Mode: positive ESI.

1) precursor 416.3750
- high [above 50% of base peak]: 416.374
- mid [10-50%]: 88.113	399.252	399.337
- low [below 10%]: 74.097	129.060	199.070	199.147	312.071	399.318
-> By mass alone: 88.113 C5H14N+, 74.097 C4H12N+. No confident formula. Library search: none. Retention 250 s.

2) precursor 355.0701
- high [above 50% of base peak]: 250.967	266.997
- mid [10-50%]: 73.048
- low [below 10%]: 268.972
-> Reads as siloxane background ion. Retention 234 s.

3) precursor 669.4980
- high [above 50% of base peak]: 669.493 [C35H71N2NaO6P+ (precursor)]
- mid [10-50%]: 486.429 [C30H57NNaO2+]	610.424 [C32H62NNaO6P+]
- low [below 10%]: 59.063	146.983 [C2H5NaO4P+]	279.111	413.279	419.227 [C17H37N2NaO6P+]	609.290
-> A weak lead: SM 30:1;O2, C35H71N2O6P, [M+Na]+. Retention 259 s.

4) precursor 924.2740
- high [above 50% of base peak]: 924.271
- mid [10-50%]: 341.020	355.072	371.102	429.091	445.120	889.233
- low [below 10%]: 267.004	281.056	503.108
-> Reads as siloxane background ion. Retention 404 s.

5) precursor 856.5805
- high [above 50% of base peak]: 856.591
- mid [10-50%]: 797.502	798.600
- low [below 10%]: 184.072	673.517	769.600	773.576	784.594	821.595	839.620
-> Composition C48H84NNaO8P+; not identified further. Retention 386 s.

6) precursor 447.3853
- high [above 50% of base peak]: 429.371 [C29H49O2+]
- mid [10-50%]: 71.087 [C5H11+]	141.163	149.023	165.095	166.095	289.179
- low [below 10%]: 85.105	167.032	429.397
-> Best ion formula, uncertain: C29H51O3+. This ion alone may not settle the call. Retention 328 s.

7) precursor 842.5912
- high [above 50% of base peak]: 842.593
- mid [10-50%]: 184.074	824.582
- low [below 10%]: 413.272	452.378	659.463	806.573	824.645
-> Precursor loses H2O to 824.582, 2 H2O to 806.573. No confident formula. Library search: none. Retention 269 s.

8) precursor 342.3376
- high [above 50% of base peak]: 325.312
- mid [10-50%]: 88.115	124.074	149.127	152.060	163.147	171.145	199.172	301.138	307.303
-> Composition C21H44NO2+; not identified further. Retention 240 s.

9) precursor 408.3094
- high [above 50% of base peak]: 149.024 [C8H5O3+]
- mid [10-50%]: 167.035 [C8H7O4+]	391.287 [C24H39O4+]
- low [below 10%]: 71.088	261.148	279.162 [C16H23O4+]
-> C24H42NO4+; most likely C24H38O4 as [M+NH4]+. No structure assigned. Class: Benzene and substituted derivatives. Retention 242 s.
Chance of each structure for C24H38O4 [M+NH4]+: 0.30 Bis(2-ethylhexyl) terephthalate, CCCCC(CC)COC(=O)c1ccc(C(=O)OCC(CC)CCCC)cc1; 0.09 bis(2-ethylhexyl) benzene-1,3-dicarboxylate, CCCCC(CC)COC(=O)c1cccc(C(=O)OCC(CC)CCCC)c1; 0.06 dioctyl benzene-1,4-dicarboxylate, CCCCCCCCOC(=O)c1ccc(C(=O)OCCCCCCCC)cc1; 0.04 bis(6-methylheptyl) benzene-1,3-dicarboxylate, CC(C)CCCCCOC(=O)c1cccc(C(=O)OCCCCCC(C)C)c1; 0.04 dioctyl benzene-1,3-dicarboxylate, CCCCCCCCOC(=O)c1cccc(C(=O)OCCCCCCCC)c1; 0.47 none of these

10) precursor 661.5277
- high [above 50% of base peak]: 520.513 [C34H66NO2+]	661.533 [C36H74N2O6P+ (precursor)]
- mid [10-50%]: 264.269 [C18H34N+]	502.501 [C34H64NO+]	643.521 [C36H72N2O5P+]
- low [below 10%]: 280.266 [C18H34NO+]
-> Likely the lipid PE-Cer 34:1;O2 (C36H73N2O6P, [M+H]+). Retention 356 s.

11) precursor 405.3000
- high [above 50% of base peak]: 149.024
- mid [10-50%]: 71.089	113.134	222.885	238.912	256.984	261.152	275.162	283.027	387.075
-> C25H41O4+; most likely C25H40O4 as [M+H]+. No structure assigned. Retention 266 s.

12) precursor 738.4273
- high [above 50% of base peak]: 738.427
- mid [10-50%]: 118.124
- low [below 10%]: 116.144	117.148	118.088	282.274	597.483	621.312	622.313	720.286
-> By mass alone: 118.124 C6H16NO+, 116.144 C7H18N+. No confident formula. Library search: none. Retention 279 s.

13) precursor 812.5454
- high [above 50% of base peak]: 812.550 [C44H79NO10P+ (precursor)]
- mid [10-50%]: 184.075	794.581
- low [below 10%]: 191.158	192.137	192.148	621.317	683.298	794.497	794.540 [C44H77NO9P+]
-> Best ion formula, uncertain: C44H79NO10P+. Retention 279 s.

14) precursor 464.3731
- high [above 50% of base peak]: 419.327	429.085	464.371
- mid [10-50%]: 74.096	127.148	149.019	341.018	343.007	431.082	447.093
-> By mass alone: 127.148 C9H19+, 74.096 C4H12N+. No confident formula. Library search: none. Retention 299 s.

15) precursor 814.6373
- high [above 50% of base peak]: 758.570 [C42H81NO8P+]
- mid [10-50%]: 184.074 [C5H15NO4P+]	629.552 [C41H73O4+]	755.503
- low [below 10%]: 631.511 [C36H72O6P+]
-> Best ion formula, uncertain: C46H89NO8P+. Retention 384 s.

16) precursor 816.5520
- high [above 50% of base peak]: 816.558 [C45H80NNaO8P+ (precursor)]
- mid [10-50%]: 633.488	757.481 [C42H71NaO8P+]
- low [below 10%]: 184.073	611.510	729.594	758.552	804.559
-> C45H80NNaO8P+; most likely C45H80NO8P as [M+Na]+. No structure assigned. Class: Glycerophospholipids. Retention 355 s.

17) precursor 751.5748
- high [above 50% of base peak]: 751.574 [C41H81N2NaO6P+ (precursor)]
- mid [10-50%]: 568.508	692.502 [C38H72NNaO6P+]
-> Likely the lipid SM 36:2;O2 (C41H81N2O6P, [M+Na]+). Retention 360 s.

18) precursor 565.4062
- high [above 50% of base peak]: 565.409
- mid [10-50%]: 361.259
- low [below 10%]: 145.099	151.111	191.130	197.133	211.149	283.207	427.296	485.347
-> Best ion formula, uncertain: C40H53O2+. Retention 258 s.

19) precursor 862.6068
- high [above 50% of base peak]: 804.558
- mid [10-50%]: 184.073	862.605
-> Best ion formula, uncertain: C46H86NO13+. The selected precursor is its M+2 isotope peak. Retention 323 s.

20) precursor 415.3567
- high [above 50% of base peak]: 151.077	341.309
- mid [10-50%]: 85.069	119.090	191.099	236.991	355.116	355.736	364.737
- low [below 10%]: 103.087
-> By mass alone: 151.077 C9H11O2+, 103.087 C4H11N2O+. No confident formula. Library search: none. Retention 301 s.

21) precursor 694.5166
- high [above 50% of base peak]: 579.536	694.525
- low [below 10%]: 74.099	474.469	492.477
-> Tentative formulas, best first: C40H73NO6P+ (score 0.19, explains 69%). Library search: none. Retention 306 s.

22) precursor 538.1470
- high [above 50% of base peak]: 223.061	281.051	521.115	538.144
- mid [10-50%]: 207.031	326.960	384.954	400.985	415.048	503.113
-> Reads as siloxane background ion. Retention 275 s.

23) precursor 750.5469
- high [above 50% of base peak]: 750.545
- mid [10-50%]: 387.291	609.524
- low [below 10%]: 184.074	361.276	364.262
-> Composition C43H77NO7P+; not identified further. Retention 397 s.

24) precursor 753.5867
- high [above 50% of base peak]: 184.073 [C5H15NO4P+]	694.452	753.593 [C43H82N2O6P+ (precursor)]
- mid [10-50%]: 570.443	570.465 [C33H65NO4P+]
- low [below 10%]: 146.981	548.478	569.442 [C32H62N2O4P+]	693.462	736.460
-> C43H82N2O6P+; most likely C43H81N2O6P as [M+H]+. No structure assigned. This scan alone may not settle the call. Retention 334 s.

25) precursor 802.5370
- high [above 50% of base peak]: 802.542 [C44H78NNaO8P+ (precursor)]
- mid [10-50%]: 619.475	743.465 [C41H69NaO8P+]
- low [below 10%]: 184.073	518.280	597.484	597.503	776.531	784.591	799.949
-> Likely the lipid PC 36:5 (C44H78NO8P, [M+Na]+). Retention 328 s.

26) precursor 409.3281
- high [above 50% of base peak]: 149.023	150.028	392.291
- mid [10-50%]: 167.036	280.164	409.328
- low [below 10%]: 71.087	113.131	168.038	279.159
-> Best ion formula, uncertain: C23H46NaO4+. This ion alone may not settle the call. Retention 240 s.

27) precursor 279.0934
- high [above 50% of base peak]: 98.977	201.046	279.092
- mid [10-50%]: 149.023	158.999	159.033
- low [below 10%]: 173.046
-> Precursor loses C6H6 to 201.046. Tentative formulas, best first: C10H20N2O3PS+ (score 0.10, explains 94%). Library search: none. Retention 303 s.

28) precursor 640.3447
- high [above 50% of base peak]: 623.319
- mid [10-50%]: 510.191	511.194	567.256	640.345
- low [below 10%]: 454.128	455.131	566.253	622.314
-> Precursor loses NH3 to 623.319. No confident formula. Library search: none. Retention 280 s.

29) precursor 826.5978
- high [above 50% of base peak]: 808.587 [C46H83NO8P+]	826.597 [C46H85NO9P+ (precursor)]
- mid [10-50%]: 184.074 [C5H15NO4P+]	549.485
-> C46H85NO9P+; most likely C46H84NO9P as [M+H]+. No structure assigned. Retention 315 s.

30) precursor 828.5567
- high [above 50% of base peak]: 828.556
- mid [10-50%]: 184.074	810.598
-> Best ion formula, uncertain: C48H79NO8P+. Retention 318 s.

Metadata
Run type: pooled QC
Method: positive ion mode
Data set: Metabolomics Workbench ST000675 - GNPS - Effects of rosiglitazone treatment on lipid composition
Accession: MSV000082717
